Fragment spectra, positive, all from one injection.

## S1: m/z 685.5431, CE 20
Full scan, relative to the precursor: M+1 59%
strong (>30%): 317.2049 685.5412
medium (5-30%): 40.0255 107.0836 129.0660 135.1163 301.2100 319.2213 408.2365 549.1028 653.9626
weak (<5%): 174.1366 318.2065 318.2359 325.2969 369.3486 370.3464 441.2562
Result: Likely formula C45H74O3 ([M+Na]+, ion C45H74NaO3+). This scan alone may not settle the call. tR 17.1 min.
Peak formulas, by exact mass: 135.1163 C10H15+ | 301.2100 C18H30NaO2+ | 317.2049 C18H30NaO3+

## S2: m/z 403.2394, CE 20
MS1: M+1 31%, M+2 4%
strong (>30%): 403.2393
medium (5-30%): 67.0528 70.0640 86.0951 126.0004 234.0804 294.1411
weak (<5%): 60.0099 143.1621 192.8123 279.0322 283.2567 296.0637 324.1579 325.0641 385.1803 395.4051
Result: By mass alone: 86.0951 C5H12N+, 70.0640 C4H8N+. tR 17.2 min.

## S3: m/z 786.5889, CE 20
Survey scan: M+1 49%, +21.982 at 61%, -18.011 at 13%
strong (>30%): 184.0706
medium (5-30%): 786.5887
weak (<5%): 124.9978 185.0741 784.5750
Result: Tentative composition C44H85NO8P+. Class: Glycerophospholipids. This scan alone may not settle the call. tR 17.2 min.
Peak formulas, by exact mass: 184.0706 C5H15NO4P+ | 786.5887 C44H85NO8P+ precursor

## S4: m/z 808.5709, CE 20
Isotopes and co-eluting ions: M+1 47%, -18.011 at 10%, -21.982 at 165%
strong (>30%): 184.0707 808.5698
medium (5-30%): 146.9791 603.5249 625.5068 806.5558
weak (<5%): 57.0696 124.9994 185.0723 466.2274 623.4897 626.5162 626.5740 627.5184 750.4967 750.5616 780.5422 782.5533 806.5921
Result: A weak lead: PC 38:6, C46H80NO8P, [M+H]+. What was isolated is the M+2 isotope of that ion. tR 17.2 min.

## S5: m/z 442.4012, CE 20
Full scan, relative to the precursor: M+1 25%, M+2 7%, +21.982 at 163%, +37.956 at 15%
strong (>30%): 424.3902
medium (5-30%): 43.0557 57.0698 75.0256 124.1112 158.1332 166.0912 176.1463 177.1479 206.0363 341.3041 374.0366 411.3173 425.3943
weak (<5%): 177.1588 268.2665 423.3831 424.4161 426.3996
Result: Tentative formulas, best first: C30H52NO+, score 0.87; C27H56NOS+, score 0.08. Top candidate: [M+H]+ of C30H51NO. Assuming C30H52NO+: fragment formulas: 424.3902 C30H50N+, 124.1112 C8H14N+, 57.0698 C4H9+, 43.0557 C3H7+. Neutral losses: H2O to 424.3902. tR 17.2 min.

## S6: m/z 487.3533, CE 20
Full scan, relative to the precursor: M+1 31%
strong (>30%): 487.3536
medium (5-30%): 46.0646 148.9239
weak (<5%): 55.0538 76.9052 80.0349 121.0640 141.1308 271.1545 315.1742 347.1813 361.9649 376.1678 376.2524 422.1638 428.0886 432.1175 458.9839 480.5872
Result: By mass alone: 55.0538 C4H7+, 46.0646 C2H8N+. tR 17.2 min.

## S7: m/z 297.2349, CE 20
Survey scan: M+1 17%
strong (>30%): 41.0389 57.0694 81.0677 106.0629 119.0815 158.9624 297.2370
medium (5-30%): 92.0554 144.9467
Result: Tentative formulas, best first: C17H33N2S+, score 0.21. By mass alone: 57.0694 C4H9+, 41.0389 C3H5+. tR 17.2 min.

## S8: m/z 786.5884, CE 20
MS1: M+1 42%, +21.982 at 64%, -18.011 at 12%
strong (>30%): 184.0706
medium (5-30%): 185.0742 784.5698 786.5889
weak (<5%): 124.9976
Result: Tentative composition C44H85NO8P+. Class: Glycerophospholipids. This scan alone may not settle the call. tR 17.2 min.
Peak formulas, by exact mass: 124.9976 C2H6O4P+ | 184.0706 C5H15NO4P+ | 786.5889 C44H85NO8P+ precursor

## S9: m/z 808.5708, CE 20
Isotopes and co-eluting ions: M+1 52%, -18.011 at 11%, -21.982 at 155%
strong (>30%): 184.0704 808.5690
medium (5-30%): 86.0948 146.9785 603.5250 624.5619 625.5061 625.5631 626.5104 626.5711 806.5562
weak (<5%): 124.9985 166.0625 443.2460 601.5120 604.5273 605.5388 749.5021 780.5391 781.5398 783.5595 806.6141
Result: Tentative composition C46H81NO8P+. What was isolated is the M+2 isotope of that ion. tR 17.2 min.

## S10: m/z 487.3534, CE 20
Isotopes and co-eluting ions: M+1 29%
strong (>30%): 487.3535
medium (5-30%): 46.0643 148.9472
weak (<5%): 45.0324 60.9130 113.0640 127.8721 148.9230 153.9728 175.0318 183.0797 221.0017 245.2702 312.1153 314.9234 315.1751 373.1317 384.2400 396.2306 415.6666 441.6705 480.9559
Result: By mass alone: 46.0643 C2H8N+, 45.0324 C2H5O+. tR 17.2 min.

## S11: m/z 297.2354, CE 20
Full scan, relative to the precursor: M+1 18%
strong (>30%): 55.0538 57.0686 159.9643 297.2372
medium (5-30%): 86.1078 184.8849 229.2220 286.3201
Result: By mass alone: 57.0686 C4H9+, 55.0538 C4H7+. tR 17.2 min.

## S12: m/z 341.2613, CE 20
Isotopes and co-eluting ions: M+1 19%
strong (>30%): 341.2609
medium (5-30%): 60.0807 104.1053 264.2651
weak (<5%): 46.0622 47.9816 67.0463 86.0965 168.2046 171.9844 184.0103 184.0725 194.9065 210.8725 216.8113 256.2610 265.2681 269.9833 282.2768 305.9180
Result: Tentative formulas, best first: C19H37N2OS+, score 0.18. By mass alone: 104.1053 C5H14NO+, 86.0965 C5H12N+, 60.0807 C3H10N+. tR 17.2 min.

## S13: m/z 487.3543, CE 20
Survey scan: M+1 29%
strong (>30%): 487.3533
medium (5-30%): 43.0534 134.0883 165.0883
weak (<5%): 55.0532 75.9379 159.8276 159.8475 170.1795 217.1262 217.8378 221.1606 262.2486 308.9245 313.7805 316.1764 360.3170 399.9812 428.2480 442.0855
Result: Tentative formulas, best first: C26H51N2O4S+, score 0.10. By mass alone: 55.0532 C4H7+, 43.0534 C3H7+. tR 17.2 min.

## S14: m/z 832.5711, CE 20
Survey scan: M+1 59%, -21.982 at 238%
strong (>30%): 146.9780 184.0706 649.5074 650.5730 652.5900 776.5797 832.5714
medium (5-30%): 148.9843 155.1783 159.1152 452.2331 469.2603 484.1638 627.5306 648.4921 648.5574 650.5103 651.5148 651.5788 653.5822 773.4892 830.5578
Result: A weak lead: PC 40:7, C48H82NO8P, [M+H]+. This scan alone may not settle the call. tR 17.2 min.
Peak formulas, by exact mass: 155.1783 C11H23+ | 159.1152 C12H15+ | 184.0706 C5H15NO4P+ | 832.5714 C48H83NO8P+ precursor

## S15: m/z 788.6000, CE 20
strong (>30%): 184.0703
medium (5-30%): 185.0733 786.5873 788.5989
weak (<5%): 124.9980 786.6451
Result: Tentative composition C44H85NO8P+. Class: Glycerophospholipids. What was isolated is the M+2 isotope of that ion. The spectrum may be mixed. tR 17.2 min.

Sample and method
Organism: Homo sapiens
Instrument: Bruker TIMS tof MS
Material: urine
Extract: untreated raw urine
Sample: sample source: Urine; chromatography: Reversed phase; Bruker Intensity Solo 1.8 C18-2 (2.1 × 100 mm 1.8 μm 90 Å); factor: Metabolite peak Area
Study: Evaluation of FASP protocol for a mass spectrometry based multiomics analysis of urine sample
